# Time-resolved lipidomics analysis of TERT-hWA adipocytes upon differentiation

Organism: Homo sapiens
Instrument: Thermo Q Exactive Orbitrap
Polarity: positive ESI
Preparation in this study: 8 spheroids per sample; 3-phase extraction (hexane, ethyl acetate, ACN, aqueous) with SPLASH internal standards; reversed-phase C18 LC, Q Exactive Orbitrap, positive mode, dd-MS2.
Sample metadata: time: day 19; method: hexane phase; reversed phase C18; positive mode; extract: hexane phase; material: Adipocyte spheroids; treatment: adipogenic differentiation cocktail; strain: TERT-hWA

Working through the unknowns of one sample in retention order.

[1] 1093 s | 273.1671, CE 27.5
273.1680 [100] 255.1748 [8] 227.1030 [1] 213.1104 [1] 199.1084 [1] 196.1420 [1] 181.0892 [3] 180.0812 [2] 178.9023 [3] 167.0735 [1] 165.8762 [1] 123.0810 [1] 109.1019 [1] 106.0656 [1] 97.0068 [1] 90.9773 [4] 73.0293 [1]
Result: The ion is C12H26NaO5+. Another ion of the same compound would help confirm this.

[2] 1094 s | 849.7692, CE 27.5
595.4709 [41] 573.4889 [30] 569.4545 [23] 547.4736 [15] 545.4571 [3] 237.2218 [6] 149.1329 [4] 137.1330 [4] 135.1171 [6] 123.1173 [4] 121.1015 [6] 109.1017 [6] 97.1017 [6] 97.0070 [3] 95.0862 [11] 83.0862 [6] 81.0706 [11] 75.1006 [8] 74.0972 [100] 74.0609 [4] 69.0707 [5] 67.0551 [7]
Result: Best ion formula, uncertain: C52H101N2O6+. Another ion of the same compound would help confirm this. The spectrum may be mixed.
Peaks: 595.4709 = C34H63N2O6+ | 569.4545 = C32H61N2O6+ | 547.4736 = C35H63O4+ | 237.2218 = C16H29O+ | 135.1171 = C10H15+ | 123.1173 = C9H15+ | 121.1015 = C9H13+ | 109.1017 = C8H13+ | 97.1017 = C7H13+ | 95.0862 = C7H11+ | 83.0862 = C6H11+ | 81.0706 = C6H9+ | 74.0972 = C4H12N+ | 69.0707 = C5H9+ | 67.0551 = C5H7+

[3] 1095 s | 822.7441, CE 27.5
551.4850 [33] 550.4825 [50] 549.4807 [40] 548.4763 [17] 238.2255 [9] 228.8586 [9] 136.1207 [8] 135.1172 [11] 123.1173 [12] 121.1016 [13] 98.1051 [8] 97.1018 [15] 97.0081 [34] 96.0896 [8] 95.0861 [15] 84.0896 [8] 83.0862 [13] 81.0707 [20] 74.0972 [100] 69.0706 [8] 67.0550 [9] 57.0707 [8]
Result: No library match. Formula: undetermined. Fragments with one fitting formula: 135.1172 C10H15+, 123.1173 C9H15+, 121.1016 C9H13+, 97.1018 C7H13+, 95.0861 C7H11+, 83.0862 C6H11+, 81.0707 C6H9+, 74.0972 C4H12N+, 69.0706 C5H9+, 67.0550 C5H7+.

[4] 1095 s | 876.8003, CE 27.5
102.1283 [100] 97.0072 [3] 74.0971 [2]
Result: The ion is C55H106NO6+. Class: Glycerolipids. A better scan would help confirm this.

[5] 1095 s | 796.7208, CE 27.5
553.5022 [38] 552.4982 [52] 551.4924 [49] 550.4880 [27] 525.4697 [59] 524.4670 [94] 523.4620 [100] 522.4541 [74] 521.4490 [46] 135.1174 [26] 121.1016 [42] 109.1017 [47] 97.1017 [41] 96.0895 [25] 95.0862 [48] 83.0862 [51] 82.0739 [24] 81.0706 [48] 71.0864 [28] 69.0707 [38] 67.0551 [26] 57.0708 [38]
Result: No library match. Formula: undetermined. Fragments with one fitting formula: 135.1174 C10H15+, 121.1016 C9H13+, 109.1017 C8H13+, 97.1017 C7H13+, 95.0862 C7H11+, 83.0862 C6H11+, 81.0706 C6H9+, 71.0864 C5H11+, 69.0707 C5H9+.

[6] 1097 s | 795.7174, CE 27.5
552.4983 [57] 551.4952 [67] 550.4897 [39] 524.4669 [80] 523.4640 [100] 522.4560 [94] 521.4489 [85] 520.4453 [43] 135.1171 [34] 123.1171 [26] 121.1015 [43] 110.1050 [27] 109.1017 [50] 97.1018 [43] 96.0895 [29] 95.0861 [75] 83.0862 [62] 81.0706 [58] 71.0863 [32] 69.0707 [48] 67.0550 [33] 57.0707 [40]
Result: The ion is C48H95N2O6+. Another ion of the same compound would help confirm this.

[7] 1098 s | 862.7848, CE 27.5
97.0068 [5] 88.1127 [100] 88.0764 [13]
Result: Best ion formula, uncertain: C54H104NO6+. A better scan would help confirm this.

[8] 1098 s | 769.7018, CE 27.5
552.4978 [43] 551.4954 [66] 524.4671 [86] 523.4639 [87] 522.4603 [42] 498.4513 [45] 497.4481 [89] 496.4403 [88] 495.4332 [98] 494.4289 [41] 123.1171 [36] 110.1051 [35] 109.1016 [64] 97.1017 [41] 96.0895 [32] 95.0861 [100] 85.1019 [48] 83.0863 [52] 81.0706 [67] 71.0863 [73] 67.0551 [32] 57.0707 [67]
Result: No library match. Formula: undetermined. Fragments with one fitting formula: 123.1171 C9H15+, 109.1016 C8H13+, 97.1017 C7H13+, 95.0861 C7H11+, 85.1019 C6H13+, 83.0863 C6H11+, 81.0706 C6H9+, 71.0863 C5H11+, 67.0551 C5H7+.
